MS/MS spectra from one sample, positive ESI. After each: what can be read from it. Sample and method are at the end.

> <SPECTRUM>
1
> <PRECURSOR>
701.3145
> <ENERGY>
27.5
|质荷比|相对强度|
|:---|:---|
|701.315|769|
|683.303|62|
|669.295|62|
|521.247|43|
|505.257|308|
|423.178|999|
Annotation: Ion formula probably C35H50NaO13+. Confidence 0.79.

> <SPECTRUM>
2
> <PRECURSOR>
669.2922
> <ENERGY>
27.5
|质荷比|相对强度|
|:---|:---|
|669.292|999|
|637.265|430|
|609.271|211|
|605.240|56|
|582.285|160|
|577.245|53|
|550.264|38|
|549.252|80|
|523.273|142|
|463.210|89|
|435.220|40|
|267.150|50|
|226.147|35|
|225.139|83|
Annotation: Likely formula C37H40N4O8 ([M+H]+, ion C37H41N4O8+). Class: Tetrapyrroles and derivatives. Confidence 0.82.

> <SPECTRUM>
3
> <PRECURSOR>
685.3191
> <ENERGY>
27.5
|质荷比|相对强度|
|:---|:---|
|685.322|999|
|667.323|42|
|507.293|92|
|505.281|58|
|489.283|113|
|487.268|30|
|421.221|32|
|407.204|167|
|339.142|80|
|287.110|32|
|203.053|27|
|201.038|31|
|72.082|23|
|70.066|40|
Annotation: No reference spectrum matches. No formula scored well.

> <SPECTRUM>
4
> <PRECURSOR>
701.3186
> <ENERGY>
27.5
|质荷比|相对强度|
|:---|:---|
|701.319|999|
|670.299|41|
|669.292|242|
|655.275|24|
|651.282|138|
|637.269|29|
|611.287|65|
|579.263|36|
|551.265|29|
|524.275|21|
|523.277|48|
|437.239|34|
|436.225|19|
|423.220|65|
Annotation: Likely formula C38H44N4O9 ([M+H]+, ion C38H45N4O9+). Class: Tetrapyrroles and derivatives. Confidence 0.77.

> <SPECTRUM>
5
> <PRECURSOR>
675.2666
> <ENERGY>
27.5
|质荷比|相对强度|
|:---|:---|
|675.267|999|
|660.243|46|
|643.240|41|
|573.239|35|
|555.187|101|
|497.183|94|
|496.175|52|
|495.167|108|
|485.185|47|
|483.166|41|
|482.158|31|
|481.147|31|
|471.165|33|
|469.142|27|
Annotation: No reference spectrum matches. No formula scored well. Precursor loses CH4O to 643.240.

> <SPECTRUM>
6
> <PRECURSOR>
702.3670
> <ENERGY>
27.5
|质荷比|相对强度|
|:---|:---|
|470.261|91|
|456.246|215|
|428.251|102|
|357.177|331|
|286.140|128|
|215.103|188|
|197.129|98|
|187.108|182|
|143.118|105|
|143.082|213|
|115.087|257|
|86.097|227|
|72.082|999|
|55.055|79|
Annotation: Ion formula probably C30H52N7O12+. Confidence 0.58.
Ranked candidates for C30H51N7O12 [M+H]+: CC(C)CC(NC(=O)C(CC(=O)O)NC(=O)C(CC(=O)N(C)C)NC(=O)C(NC(=O)C(NC(=O)C(N)CC(=O)O)C(C)C)C(C)C)C(=O)O 0.21; CC(NC(=O)C(NC(=O)C(CC(=O)O)NC(=O)C(N)C(C)C)C(C)O)C(=O)N1CCCC1C(=O)NC(C(=O)NC(C(=O)O)C(C)C)C(C)O 0.04; CCC(C)C(NC(=O)C(CC(C)C)NC(=O)C(CCC(=O)O)NC(=O)C(CC(=O)O)NC(=O)C(N)C(C)C)C(=O)NC(CC(N)=O)C(=O)O 0.04; not listed 0.71

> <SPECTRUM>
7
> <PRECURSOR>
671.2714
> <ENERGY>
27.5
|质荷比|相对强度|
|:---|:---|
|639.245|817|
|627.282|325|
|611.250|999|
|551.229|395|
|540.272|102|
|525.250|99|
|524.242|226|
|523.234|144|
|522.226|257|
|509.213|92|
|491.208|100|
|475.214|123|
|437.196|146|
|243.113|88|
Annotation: Ion formula probably C36H39N4O9+. Confidence 0.81.

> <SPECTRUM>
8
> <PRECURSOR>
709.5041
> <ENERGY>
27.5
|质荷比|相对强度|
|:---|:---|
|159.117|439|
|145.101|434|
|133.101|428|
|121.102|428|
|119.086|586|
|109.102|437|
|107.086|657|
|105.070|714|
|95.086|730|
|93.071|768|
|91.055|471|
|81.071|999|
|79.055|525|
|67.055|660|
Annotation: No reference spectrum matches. Formula candidates: C44H69O7+ (87% of fragment height). The first would be C44H68O7 as [M+H]+. Fragments with one fitting formula: 95.086 C7H11+, 93.071 C7H9+, 81.071 C6H9+.

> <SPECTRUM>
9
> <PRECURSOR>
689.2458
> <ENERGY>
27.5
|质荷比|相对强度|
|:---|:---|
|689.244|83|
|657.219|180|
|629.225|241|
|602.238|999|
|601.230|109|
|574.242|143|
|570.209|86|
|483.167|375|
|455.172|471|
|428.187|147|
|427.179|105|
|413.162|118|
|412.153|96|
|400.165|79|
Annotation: Ion formula probably C35H37N4O11+. Confidence 0.81.

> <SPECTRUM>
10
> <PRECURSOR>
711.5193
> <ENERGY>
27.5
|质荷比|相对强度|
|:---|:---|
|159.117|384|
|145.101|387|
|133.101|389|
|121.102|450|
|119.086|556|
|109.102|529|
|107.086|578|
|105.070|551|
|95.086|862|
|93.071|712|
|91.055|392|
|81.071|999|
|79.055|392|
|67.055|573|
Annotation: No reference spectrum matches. Formula candidates: C44H71O7+ (90% of fragment height). The first would be C44H70O7 as [M+H]+. Fragments with one fitting formula: 95.086 C7H11+, 93.071 C7H9+, 81.071 C6H9+.

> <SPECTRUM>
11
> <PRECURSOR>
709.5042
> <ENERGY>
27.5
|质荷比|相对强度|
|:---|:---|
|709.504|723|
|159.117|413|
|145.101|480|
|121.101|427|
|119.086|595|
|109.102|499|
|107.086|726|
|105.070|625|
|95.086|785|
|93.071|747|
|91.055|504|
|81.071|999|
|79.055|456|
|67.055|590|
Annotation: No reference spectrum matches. Formula candidates: C44H69O7+ (86% of fragment height). The first would be C44H68O7 as [M+H]+. Fragments with one fitting formula: 95.086 C7H11+, 93.071 C7H9+, 81.071 C6H9+.

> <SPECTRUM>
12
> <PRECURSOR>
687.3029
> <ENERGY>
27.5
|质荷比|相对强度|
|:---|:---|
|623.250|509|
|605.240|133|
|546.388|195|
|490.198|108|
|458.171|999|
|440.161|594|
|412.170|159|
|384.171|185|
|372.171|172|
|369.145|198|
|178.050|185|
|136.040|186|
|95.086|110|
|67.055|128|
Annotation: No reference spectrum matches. Formula candidates: C37H43N4O9+ (83% of fragment height). Fragments with one fitting formula: 95.086 C7H11+.

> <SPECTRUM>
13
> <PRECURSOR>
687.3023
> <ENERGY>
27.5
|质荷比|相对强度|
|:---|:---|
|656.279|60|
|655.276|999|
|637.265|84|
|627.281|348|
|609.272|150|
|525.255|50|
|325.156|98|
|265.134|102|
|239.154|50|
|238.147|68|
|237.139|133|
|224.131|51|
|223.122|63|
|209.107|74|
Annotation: Likely formula C37H42N4O9 ([M+H]+, ion C37H43N4O9+). Class: Tetrapyrroles and derivatives. Confidence 0.82.

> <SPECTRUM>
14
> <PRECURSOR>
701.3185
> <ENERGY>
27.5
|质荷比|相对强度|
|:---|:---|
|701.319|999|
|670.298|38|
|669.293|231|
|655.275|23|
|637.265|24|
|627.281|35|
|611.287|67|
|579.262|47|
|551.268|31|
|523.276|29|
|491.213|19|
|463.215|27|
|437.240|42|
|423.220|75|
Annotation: Ion formula probably C38H45N4O9+. Confidence 0.63.

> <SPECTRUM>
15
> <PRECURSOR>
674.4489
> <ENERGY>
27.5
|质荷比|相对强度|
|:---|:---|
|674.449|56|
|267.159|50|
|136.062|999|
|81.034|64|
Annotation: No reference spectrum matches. Formula candidates: C36H60N5O7+ (81% of fragment height). Fragments with one fitting formula: 136.062 C5H6N5+, 81.034 C5H5O+. Commonly read as 136.062 (protonated adenine), though other structures fit.

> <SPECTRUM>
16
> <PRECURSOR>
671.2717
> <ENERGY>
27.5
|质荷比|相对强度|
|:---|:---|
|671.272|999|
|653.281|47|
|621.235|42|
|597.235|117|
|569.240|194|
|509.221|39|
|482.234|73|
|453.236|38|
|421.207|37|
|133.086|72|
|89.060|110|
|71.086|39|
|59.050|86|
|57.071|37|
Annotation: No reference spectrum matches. Formula candidates: C36H39N4O9+ (76% of fragment height). Precursor loses C6H10O5 to 509.221. Fragments with one fitting formula: 133.086 C6H13O3+, 89.060 C4H9O2+. Commonly read as 133.086 (polyethylene glycol unit), 89.060 (polyethylene glycol unit), though other structures fit.

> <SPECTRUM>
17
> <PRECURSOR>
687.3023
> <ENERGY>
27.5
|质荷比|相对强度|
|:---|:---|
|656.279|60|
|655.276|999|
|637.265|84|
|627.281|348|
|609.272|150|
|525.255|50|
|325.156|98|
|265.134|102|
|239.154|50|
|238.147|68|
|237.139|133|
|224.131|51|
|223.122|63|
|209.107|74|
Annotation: Likely formula C37H42N4O9 ([M+H]+, ion C37H43N4O9+). Class: Tetrapyrroles and derivatives. Confidence 0.82.

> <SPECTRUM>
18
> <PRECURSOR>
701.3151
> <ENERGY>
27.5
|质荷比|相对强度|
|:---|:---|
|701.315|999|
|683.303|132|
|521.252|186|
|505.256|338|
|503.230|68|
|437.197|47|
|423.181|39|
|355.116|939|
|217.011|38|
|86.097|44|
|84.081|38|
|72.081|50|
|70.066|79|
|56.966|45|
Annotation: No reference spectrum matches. No formula scored well. Precursor loses C6H12O6 to 521.252. Fragments with one fitting formula: 72.081 C4H10N+.

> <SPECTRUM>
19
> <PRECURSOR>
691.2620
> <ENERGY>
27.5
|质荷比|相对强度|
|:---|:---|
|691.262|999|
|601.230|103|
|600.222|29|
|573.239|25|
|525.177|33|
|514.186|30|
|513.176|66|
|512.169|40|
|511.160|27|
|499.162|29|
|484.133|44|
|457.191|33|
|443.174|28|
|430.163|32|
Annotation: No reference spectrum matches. Formula candidates: C35H39N4O11+ (95% of fragment height).

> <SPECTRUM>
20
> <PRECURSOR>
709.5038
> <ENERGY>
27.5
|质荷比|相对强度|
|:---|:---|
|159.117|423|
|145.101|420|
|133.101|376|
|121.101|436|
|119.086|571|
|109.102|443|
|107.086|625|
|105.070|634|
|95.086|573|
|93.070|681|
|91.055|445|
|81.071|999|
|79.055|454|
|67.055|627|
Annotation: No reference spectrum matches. Formula candidates: C44H69O7+ (86% of fragment height). The first would be C44H68O7 as [M+H]+. Fragments with one fitting formula: 105.070 C8H9+, 93.070 C7H9+, 81.071 C6H9+.

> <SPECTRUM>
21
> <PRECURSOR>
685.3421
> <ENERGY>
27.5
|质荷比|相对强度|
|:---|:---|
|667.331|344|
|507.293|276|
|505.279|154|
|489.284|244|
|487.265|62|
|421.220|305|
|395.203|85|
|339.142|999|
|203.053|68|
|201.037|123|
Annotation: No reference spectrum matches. Formula candidates: C32H54NaO14+ (89% of fragment height). Precursor loses C6H12O6 to 505.279.

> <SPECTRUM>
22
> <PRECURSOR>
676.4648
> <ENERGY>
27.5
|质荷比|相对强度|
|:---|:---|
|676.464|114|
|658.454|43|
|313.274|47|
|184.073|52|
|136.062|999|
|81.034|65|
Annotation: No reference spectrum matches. Formula candidates: C36H62N5O7+ (82% of fragment height). Fragments with one fitting formula: 136.062 C5H6N5+, 81.034 C5H5O+. Commonly read as 136.062 (protonated adenine), though other structures fit.

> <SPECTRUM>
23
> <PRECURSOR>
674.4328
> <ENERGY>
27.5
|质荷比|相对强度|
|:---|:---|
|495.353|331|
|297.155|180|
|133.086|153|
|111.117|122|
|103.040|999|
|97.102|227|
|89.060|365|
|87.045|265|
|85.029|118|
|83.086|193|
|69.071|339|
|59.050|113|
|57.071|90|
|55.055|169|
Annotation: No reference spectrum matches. No formula scored well. Fragments with one fitting formula: 103.040 C4H7O3+, 89.060 C4H9O2+, 87.045 C4H7O2+. Commonly read as 89.060 (polyethylene glycol unit), though other structures fit.

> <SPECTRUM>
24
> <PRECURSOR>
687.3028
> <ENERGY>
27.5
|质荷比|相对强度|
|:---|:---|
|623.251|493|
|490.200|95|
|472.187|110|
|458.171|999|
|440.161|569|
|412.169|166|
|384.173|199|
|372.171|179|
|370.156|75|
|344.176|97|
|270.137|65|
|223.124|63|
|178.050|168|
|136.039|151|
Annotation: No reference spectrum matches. Formula candidates: C37H43N4O9+ (100% of fragment height).

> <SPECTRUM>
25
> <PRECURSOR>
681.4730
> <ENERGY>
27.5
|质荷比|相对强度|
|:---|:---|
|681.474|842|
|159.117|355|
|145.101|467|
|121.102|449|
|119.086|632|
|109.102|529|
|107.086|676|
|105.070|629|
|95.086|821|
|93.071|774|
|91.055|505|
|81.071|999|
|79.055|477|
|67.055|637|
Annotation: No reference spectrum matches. Formula candidates: C42H65O7+ (94% of fragment height). The first would be C42H64O7 as [M+H]+. Fragments with one fitting formula: 95.086 C7H11+, 93.071 C7H9+, 81.071 C6H9+.

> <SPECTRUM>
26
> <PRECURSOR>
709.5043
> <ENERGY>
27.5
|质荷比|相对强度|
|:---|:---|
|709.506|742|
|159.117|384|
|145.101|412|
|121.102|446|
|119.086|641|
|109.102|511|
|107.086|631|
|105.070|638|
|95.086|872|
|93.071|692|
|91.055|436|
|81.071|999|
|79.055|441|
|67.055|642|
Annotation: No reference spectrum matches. Formula candidates: C44H69O7+ (86% of fragment height). The first would be C44H68O7 as [M+H]+. Fragments with one fitting formula: 95.086 C7H11+, 93.071 C7H9+, 81.071 C6H9+.

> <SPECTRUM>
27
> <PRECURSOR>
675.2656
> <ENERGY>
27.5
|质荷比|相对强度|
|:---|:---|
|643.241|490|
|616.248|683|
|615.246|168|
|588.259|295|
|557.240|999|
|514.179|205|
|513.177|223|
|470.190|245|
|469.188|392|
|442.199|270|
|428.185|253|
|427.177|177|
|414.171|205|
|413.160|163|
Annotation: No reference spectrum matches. No formula scored well. Precursor loses CH4O to 643.241, C2H4O2 to 615.246.

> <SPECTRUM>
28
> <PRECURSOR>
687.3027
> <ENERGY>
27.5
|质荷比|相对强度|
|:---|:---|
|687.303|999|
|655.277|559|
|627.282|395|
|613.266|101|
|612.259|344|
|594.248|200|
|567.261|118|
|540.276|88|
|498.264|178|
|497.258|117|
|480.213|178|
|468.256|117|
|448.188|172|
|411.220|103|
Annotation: Ion formula probably C37H43N4O9+. Confidence 0.56.

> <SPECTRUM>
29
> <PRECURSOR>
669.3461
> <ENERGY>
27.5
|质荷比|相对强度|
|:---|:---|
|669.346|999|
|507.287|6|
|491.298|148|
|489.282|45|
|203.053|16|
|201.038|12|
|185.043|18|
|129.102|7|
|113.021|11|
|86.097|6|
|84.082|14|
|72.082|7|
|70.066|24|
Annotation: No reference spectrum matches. No formula scored well. Precursor loses C6H12O6 to 489.282. Fragments with one fitting formula: 84.082 C5H10N+.

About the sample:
Source given for the study: Lycium chinense
Acquired on: Q Exactive
Project: Reference metabolome of Lycium chinense, several tissues, redundant spectra removed
